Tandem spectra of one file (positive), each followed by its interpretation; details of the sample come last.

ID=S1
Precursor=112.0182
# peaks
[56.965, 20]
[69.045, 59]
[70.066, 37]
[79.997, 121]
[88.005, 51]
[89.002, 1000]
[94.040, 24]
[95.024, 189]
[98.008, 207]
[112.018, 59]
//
No confident match or formula. Observed at 49.7 min.

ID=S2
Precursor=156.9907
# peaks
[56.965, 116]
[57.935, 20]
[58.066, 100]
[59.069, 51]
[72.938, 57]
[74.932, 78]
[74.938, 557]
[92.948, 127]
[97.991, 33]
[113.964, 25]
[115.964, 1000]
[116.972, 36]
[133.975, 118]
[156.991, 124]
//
Reads as inorganic or metal-containing ion. Observed at 49.7 min.

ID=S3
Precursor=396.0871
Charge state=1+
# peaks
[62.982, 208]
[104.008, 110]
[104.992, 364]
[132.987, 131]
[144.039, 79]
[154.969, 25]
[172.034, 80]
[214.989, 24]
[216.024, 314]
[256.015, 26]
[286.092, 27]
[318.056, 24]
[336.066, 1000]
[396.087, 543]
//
Losses from the precursor: C2H4O2 to 336.066, C6H12O6 to 216.024. Observed at 49.7 min.

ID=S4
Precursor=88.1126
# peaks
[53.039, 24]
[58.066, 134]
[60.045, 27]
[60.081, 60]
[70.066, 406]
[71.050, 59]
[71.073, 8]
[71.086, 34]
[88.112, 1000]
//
Likely formula C5H13N ([M+H]+, ion C5H14N+). Observed at 49.8 min.

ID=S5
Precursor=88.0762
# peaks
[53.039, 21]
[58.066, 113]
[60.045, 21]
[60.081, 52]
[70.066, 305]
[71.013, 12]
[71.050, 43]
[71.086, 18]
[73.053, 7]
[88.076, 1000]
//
Likely formula C4H9NO ([M+H]+, ion C4H10NO+). Observed at 49.8 min.
Peak formulas, by exact mass: 53.039: C4H5+ (loss of H2O + NH3); 58.066: C3H8N+ (loss of CH2O); 60.045: C2H6NO+ (loss of C2H4); 60.081: C3H10N+ (loss of CO); 70.066: C4H8N+ (loss of H2O); 71.050: C4H7O+ (loss of NH3); 88.076: C4H10NO+ precursor
Candidates for C4H9NO [M+H]+, with the chance of each: 0.07 2-methylazetidin-2-ol, CC1(O)CCN1; 0.05 3-aminobut-3-en-2-ol, C=C(N)C(C)O; 0.03 1-imino-2-methylpropan-2-ol, CC(C)(O)C=N; 0.85 none of these

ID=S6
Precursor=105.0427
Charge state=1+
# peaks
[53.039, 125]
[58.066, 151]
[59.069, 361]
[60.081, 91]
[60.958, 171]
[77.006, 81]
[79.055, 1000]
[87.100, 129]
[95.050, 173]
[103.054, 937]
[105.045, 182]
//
Not annotated. Observed at 49.8 min.

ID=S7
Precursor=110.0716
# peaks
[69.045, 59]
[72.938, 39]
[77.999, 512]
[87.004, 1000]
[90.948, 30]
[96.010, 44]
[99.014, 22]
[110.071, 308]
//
Likely formula C5H7N3 ([M+H]+, ion C5H8N3+). Some main peaks are unassigned, so the spectrum may be mixed. Observed at 49.8 min.

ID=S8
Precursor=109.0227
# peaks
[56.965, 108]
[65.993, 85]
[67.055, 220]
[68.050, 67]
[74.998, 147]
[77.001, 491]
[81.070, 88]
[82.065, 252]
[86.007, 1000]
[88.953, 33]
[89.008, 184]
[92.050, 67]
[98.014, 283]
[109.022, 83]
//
Unknown. Observed at 49.8 min.

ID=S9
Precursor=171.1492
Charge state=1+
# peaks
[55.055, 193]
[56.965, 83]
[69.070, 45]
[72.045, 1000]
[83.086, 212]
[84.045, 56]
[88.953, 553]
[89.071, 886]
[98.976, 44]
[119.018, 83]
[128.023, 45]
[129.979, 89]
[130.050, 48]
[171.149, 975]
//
Tentatively 3-Cyclohexyl-1,1-dimethylurea, CN(C)C(=O)NC1CCCCC1 (C9H18N2O, [M+H]+). Observed at 49.8 min.
Peak formulas, by exact mass: 55.055: C4H7+ (loss of C5H12N2O); 69.070: C5H9+ (loss of C4H10N2O); 72.045: C3H6NO+ (loss of C6H13N); 83.086: C6H11+ (loss of C3H8N2O); 84.045: C4H6NO+ (loss of C5H13N); 89.071: C3H9N2O+ (loss of C6H10); 171.149: C9H19N2O+ precursor
Candidates for C9H18N2O [M+H]+, with the chance of each: 0.56 3-Cyclohexyl-1,1-dimethylurea, CN(C)C(=O)NC1CCCCC1; 0.44 none of these

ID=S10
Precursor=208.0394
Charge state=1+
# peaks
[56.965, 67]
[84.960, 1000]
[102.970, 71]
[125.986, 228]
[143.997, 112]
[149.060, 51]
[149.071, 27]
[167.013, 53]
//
Reads as inorganic or metal-containing ion. Observed at 49.8 min.

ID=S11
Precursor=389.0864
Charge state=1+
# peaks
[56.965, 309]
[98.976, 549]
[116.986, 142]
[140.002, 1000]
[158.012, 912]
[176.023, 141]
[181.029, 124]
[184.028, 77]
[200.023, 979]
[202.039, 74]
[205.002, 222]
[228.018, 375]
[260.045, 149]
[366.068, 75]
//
Reads as calcium adduct ion (CaC13H21N2O9+). Observed at 49.8 min.

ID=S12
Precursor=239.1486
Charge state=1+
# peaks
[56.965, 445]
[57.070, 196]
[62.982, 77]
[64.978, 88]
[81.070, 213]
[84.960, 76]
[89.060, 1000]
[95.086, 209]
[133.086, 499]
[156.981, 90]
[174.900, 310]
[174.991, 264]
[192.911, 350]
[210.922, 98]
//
Tentatively pentaethylene glycol, OCCOCCOCCOCCOCCO (C10H22O6, [M+H]+). Observed at 49.8 min.
Peak formulas, by exact mass: 57.070: C4H9+ (loss of C6H14O6); 81.070: C6H9+ (loss of C4H14O6); 89.060: C4H9O2+ (loss of C6H14O4); 95.086: C7H11+ (loss of C3H12O6); 133.086: C6H13O3+ (loss of C4H10O3)
Candidates for C10H22O6 [M+H]+, with the chance of each: 0.63 pentaethylene glycol, OCCOCCOCCOCCOCCO; 0.37 none of these

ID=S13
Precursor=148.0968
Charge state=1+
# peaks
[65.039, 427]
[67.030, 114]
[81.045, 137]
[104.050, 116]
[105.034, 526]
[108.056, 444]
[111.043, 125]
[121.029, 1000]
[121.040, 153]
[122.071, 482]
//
Composition C6H14NO3+; not identified further. This scan alone may not settle the call. Some main peaks are unassigned, so the spectrum may be mixed. Observed at 49.9 min.

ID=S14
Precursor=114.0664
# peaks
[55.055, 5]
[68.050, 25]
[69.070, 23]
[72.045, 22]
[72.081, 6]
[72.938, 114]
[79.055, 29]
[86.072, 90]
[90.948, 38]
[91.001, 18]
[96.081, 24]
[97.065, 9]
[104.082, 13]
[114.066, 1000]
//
Composition C4H8N3O+; not identified further. Observed at 49.9 min.

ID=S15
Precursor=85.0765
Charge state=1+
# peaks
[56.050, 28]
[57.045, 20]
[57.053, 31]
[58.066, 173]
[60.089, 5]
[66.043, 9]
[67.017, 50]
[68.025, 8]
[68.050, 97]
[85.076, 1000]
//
Losses from the precursor: NH3 to 68.050, HCN to 58.066, C2H4 to 57.045. Observed at 49.9 min.

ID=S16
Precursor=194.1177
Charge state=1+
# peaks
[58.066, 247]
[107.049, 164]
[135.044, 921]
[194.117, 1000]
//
Tentatively (4-carboxyphenyl)methyl-trimethylazanium, C[N+](C)(C)Cc1ccc(C(=O)O)cc1 (C11H16NO2, [M]+). Observed at 49.9 min.
Peak formulas, by exact mass: 58.066: C3H8N+ (loss of C8H8O2); 107.049: C7H7O+ (loss of C4H9NO); 135.044: C8H7O2+ (loss of C3H9N); 194.117: C11H16NO2+ precursor
Candidates for C11H16NO2 [M]+, with the chance of each: 0.58 (4-carboxyphenyl)methyl-trimethylazanium, C[N+](C)(C)Cc1ccc(C(=O)O)cc1; 0.06 (3-carboxyphenyl)methyl-trimethylazanium, C[N+](C)(C)Cc1cccc(C(=O)O)c1; 0.36 none of these

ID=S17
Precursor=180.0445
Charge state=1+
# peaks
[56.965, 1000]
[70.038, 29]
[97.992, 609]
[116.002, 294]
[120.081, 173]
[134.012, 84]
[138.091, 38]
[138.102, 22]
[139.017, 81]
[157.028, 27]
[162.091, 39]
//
Reads as calcium adduct ion (CaC6H10N3O+). Observed at 49.9 min.

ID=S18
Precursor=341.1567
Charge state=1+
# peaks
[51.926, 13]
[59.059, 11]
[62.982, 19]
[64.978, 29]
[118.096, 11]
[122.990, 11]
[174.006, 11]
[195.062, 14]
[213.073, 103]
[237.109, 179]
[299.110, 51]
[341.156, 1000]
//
Likely formula C15H26O7 ([M+Na]+, ion C15H26NaO7+). Observed at 49.9 min.

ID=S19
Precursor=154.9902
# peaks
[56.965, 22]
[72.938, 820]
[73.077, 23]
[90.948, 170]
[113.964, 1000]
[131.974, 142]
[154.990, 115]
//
Reads as inorganic or metal-containing ion. Observed at 49.9 min.

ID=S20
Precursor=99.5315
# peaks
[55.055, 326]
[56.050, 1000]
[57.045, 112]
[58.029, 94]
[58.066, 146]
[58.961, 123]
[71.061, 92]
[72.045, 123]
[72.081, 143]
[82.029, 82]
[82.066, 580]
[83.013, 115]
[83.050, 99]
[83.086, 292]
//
Not annotated. Observed at 49.9 min.

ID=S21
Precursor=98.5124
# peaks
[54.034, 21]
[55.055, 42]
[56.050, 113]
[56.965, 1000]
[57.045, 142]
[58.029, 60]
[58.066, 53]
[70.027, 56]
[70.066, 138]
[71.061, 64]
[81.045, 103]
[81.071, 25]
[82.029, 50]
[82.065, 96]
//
No annotation. Observed at 49.9 min.

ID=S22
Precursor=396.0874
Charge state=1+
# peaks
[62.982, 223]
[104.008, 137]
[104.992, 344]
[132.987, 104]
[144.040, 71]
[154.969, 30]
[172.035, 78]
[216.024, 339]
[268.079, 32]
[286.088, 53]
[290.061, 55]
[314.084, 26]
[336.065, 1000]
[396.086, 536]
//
Losses from the precursor: C2H4O2 to 336.065, C6H12O6 to 216.024. Observed at 49.9 min.

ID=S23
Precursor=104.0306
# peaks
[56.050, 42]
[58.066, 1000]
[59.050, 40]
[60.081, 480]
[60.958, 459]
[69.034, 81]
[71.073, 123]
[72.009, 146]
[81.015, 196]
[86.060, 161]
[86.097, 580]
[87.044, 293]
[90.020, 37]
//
No annotation. Observed at 49.9 min.

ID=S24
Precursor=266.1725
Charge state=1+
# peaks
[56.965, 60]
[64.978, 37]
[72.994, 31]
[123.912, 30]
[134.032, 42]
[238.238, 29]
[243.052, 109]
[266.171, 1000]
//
Composition C13H25NNaO3+; not identified further. Another ion of the same compound would help confirm this. Observed at 49.9 min.

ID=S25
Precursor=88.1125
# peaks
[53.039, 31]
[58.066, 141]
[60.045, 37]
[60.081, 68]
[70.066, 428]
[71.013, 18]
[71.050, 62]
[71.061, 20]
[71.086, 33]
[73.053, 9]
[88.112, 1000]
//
Likely formula C5H13N ([M+H]+, ion C5H14N+). Observed at 49.9 min.

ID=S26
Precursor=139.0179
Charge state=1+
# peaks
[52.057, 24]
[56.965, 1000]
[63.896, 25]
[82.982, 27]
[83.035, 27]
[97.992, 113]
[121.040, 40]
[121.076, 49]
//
Reads as calcium adduct ion (CaC4H7N2O+). Observed at 50.0 min.

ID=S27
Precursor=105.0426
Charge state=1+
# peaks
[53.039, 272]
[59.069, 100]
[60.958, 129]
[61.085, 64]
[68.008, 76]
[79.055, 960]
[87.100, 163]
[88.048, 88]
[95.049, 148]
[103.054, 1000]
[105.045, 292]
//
Unassigned. Observed at 50.0 min.

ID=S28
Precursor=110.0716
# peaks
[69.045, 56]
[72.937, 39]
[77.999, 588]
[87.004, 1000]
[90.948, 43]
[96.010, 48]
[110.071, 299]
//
Ion formula probably C5H8N3+. This scan alone may not settle the call. Some main peaks are unassigned, so the spectrum may be mixed. Observed at 50.0 min.

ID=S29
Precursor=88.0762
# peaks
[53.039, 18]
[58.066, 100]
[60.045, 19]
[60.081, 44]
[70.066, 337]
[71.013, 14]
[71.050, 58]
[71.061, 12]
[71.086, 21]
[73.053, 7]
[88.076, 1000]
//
Likely formula C4H9NO ([M+H]+, ion C4H10NO+). Observed at 50.0 min.
Peak formulas, by exact mass: 53.039: C4H5+ (loss of H2O + NH3); 58.066: C3H8N+ (loss of CH2O); 60.045: C2H6NO+ (loss of C2H4); 60.081: C3H10N+ (loss of CO); 70.066: C4H8N+ (loss of H2O); 71.050: C4H7O+ (loss of NH3); 88.076: C4H10NO+ precursor
Candidates for C4H9NO [M+H]+, with the chance of each: 0.07 2-methylazetidin-2-ol, CC1(O)CCN1; 0.05 3-aminobut-3-en-2-ol, C=C(N)C(C)O; 0.03 1-imino-2-methylpropan-2-ol, CC(C)(O)C=N; 0.85 none of these

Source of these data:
Mass spectrometer: Q Exactive Plus
This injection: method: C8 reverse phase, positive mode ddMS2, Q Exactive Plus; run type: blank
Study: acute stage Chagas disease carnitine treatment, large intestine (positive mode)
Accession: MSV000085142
